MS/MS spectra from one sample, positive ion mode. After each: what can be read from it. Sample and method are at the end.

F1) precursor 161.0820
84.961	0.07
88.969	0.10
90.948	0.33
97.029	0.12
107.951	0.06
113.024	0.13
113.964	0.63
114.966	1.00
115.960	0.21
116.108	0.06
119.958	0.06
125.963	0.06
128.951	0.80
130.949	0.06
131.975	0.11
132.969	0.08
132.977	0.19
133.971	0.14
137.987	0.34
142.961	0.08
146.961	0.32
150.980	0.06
Likely inorganic or metal-containing ion. Estimated probability 0.80. It comes off at 29 s.

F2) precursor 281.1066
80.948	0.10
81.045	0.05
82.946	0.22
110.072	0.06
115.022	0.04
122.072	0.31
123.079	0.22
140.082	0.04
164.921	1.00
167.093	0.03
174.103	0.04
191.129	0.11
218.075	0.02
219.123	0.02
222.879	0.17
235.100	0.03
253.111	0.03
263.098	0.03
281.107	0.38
Tentative composition C12H17N4O2S+. Some main peaks are unassigned, so the spectrum may be mixed. It comes off at 41 s.

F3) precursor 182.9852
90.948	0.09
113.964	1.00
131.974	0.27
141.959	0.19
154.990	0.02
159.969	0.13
Likely inorganic or metal-containing ion. Estimated probability 0.80. It comes off at 44 s.

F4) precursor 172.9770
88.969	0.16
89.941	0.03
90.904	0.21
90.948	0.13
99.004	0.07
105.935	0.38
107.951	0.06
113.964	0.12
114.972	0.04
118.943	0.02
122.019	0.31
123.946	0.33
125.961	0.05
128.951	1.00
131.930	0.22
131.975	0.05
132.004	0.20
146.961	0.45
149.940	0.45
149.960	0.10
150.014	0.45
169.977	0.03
Likely inorganic or metal-containing ion. Estimated probability 0.80. It comes off at 45 s.

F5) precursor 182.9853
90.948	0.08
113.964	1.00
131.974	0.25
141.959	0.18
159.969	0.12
Likely inorganic or metal-containing ion. Estimated probability 0.80. It comes off at 49 s.

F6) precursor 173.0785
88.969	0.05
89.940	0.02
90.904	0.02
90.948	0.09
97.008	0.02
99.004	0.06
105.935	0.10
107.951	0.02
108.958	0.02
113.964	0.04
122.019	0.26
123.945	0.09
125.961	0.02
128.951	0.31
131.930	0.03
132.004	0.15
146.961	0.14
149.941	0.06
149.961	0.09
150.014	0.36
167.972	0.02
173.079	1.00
Tentative composition C6H14NaO4+. A better scan would help confirm this. Some main peaks are unassigned, so the spectrum may be mixed. It comes off at 57 s.

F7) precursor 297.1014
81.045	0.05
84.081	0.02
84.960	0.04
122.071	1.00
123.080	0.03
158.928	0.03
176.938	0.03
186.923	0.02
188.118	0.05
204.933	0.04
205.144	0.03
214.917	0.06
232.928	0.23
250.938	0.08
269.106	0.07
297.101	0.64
Fragments with one fitting formula: 122.071 C6H8N3+. Formula candidates: C12H17N4O3S+ (score 0.14, explains 42%). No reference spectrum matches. It comes off at 59 s.

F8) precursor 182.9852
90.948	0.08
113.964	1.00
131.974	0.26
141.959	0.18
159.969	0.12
Likely inorganic or metal-containing ion. Estimated probability 0.80. It comes off at 60 s.

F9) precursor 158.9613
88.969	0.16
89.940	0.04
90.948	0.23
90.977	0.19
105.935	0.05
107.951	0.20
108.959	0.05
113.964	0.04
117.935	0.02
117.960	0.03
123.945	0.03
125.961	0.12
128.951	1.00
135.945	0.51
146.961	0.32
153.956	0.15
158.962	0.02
Likely inorganic or metal-containing ion. Estimated probability 0.80. It comes off at 61 s.

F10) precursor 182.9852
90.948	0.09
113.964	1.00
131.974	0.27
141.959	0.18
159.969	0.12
Likely inorganic or metal-containing ion. Estimated probability 0.80. It comes off at 65 s.

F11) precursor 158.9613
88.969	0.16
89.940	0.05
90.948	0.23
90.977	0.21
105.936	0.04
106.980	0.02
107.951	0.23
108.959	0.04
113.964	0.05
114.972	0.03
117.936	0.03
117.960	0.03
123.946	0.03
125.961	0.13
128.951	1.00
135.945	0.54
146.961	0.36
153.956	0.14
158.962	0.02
Likely inorganic or metal-containing ion. Estimated probability 0.80. It comes off at 66 s.

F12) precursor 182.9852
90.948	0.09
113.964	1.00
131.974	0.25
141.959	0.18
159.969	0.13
Likely inorganic or metal-containing ion. Estimated probability 0.80. It comes off at 71 s.

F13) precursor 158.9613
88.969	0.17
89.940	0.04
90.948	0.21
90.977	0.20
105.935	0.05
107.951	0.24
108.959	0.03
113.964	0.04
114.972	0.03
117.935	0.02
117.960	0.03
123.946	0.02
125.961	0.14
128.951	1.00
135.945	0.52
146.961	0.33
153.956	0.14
Likely inorganic or metal-containing ion. Estimated probability 0.80. It comes off at 71 s.

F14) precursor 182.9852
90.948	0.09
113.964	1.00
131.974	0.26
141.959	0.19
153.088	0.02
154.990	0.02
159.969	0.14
Likely inorganic or metal-containing ion. Estimated probability 0.80. It comes off at 76 s.

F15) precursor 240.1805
89.060	0.52 (C4H9O2+)
107.071	0.05 (C4H11O3+ (*OCCOCCO))
133.086	0.35
151.097	0.06 (C6H15O4+ (*OCCOCCOCCO))
177.112	0.07 (C8H17O4+)
195.123	1.00 (C8H19O5+)
237.019	0.02
Likely 3,6,9,12-Tetraoxatetradecan-1-ol, CCOCCOCCOCCOCCO (C10H22O5, [M+NH4]+). Likely class: Organooxygen compounds. Estimated probability 0.73. It comes off at 79 s.
Candidates for C10H22O5 [M+NH4]+, with the chance of each: 3,6,9,12-Tetraoxatetradecan-1-ol, CCOCCOCCOCCOCCO, p=73% | something else, p=27%

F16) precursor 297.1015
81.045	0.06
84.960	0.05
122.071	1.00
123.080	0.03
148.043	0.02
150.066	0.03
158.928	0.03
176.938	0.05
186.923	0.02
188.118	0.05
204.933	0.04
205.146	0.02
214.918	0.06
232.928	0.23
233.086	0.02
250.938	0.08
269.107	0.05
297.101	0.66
Formula candidates: C12H17N4O3S+ (score 0.53, explains 51%). Top candidate: [M+H]+ of C12H16N4O3S. If C12H17N4O3S+: fragment formulas: 269.107 C11H17N4O2S+, 188.118 C11H14N3+, 122.071 C6H8N3+, 81.045 C4H5N2+. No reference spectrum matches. It comes off at 80 s.

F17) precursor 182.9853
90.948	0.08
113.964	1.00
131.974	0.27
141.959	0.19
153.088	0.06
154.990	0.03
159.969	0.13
Likely inorganic or metal-containing ion. Estimated probability 0.80. It comes off at 81 s.

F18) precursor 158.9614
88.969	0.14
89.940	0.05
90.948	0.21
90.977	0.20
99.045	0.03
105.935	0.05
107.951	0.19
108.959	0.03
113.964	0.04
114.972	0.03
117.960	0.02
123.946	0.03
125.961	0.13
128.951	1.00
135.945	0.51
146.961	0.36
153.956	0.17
Likely inorganic or metal-containing ion. Estimated probability 0.80. It comes off at 81 s.

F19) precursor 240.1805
89.060	0.55 (C4H9O2+)
107.071	0.05 (C4H11O3+ (*OCCOCCO))
133.086	0.31
151.096	0.07 (C6H15O4+ (*OCCOCCOCCO))
177.112	0.06 (C8H17O4+)
195.123	1.00 (C8H19O5+)
Likely 3,6,9,12-Tetraoxatetradecan-1-ol, CCOCCOCCOCCOCCO (C10H22O5, [M+NH4]+). Likely class: Organooxygen compounds. Estimated probability 0.73. It comes off at 84 s.
Candidates for C10H22O5 [M+NH4]+, with the chance of each: 3,6,9,12-Tetraoxatetradecan-1-ol, CCOCCOCCOCCOCCO, p=73% | something else, p=27%

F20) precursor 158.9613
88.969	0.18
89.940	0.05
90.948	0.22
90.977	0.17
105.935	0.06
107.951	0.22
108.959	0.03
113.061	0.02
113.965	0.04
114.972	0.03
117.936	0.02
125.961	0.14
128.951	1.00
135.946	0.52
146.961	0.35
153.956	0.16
Likely inorganic or metal-containing ion. Estimated probability 0.80. It comes off at 86 s.

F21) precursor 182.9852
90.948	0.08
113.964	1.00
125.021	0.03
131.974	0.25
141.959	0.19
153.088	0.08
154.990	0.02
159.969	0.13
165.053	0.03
Likely inorganic or metal-containing ion. Estimated probability 0.80. It comes off at 87 s.

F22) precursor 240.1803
89.060	0.55 (C4H9O2+)
107.071	0.05 (C4H11O3+ (*OCCOCCO))
133.086	0.33
151.096	0.05 (C6H15O4+ (*OCCOCCOCCO))
177.112	0.06 (C8H17O4+)
195.123	1.00 (C8H19O5+)
Likely 3,6,9,12-Tetraoxatetradecan-1-ol, CCOCCOCCOCCOCCO (C10H22O5, [M+NH4]+). Likely class: Organooxygen compounds. Estimated probability 0.73. It comes off at 90 s.
Candidates for C10H22O5 [M+NH4]+, with the chance of each: 3,6,9,12-Tetraoxatetradecan-1-ol, CCOCCOCCOCCOCCO, p=73% | something else, p=27%

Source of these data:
MS platform: Q Exactive
Run type: blank
Dataset: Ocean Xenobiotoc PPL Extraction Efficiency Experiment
